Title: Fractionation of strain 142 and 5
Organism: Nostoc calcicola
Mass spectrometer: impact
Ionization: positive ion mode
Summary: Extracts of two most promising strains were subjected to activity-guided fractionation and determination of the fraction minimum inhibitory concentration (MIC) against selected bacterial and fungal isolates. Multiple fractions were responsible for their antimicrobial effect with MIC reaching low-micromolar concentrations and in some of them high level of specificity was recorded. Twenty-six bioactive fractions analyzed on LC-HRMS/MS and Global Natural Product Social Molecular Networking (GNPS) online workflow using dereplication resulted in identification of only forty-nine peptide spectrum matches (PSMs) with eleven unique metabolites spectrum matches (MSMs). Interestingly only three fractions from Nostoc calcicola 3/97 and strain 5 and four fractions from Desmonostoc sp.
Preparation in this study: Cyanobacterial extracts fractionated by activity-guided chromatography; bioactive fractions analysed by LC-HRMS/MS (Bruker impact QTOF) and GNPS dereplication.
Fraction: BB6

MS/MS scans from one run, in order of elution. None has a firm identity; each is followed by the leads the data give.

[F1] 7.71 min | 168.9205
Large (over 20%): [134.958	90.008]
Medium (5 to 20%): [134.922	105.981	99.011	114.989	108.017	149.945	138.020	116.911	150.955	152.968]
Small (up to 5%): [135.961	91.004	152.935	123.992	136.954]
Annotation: Reads as inorganic or metal-containing ion.

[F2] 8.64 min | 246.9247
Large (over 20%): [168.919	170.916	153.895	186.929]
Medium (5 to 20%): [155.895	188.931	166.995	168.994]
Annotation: Reads as inorganic or metal-containing ion.

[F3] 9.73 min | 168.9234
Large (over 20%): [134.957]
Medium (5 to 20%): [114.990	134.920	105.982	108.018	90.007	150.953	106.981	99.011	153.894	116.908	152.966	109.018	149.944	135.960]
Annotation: Reads as inorganic or metal-containing ion.

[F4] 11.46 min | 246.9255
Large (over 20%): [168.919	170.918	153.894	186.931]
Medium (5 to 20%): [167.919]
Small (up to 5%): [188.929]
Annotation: Reads as inorganic or metal-containing ion.

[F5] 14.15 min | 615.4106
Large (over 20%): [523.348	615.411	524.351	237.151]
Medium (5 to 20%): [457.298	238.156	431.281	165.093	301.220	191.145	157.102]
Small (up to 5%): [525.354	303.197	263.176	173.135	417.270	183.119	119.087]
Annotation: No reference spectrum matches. Formula candidates: C40H55O5+ (96% of fragment height).

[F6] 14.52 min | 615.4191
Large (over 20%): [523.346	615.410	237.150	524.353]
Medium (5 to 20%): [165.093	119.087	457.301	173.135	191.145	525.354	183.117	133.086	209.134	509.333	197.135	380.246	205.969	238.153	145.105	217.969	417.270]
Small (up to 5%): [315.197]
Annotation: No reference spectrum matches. No formula scored well. Mass differences fit C3H9NO2 to 524.353. Low-mass fragments fit 119.087 C9H11+.

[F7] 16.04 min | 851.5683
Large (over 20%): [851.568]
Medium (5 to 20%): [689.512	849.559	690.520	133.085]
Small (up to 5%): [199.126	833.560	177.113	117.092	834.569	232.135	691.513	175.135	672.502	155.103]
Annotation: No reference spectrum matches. No formula scored well. Mass differences fit H2O to 833.560, C6H10O5 to 689.512.

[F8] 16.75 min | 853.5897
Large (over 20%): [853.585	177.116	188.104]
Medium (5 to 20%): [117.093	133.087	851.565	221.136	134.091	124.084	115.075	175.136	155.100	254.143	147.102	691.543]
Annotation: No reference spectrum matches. No formula scored well. Mass differences fit C6H10O5 to 691.543. Low-mass fragments fit 117.093 C6H13O2+.
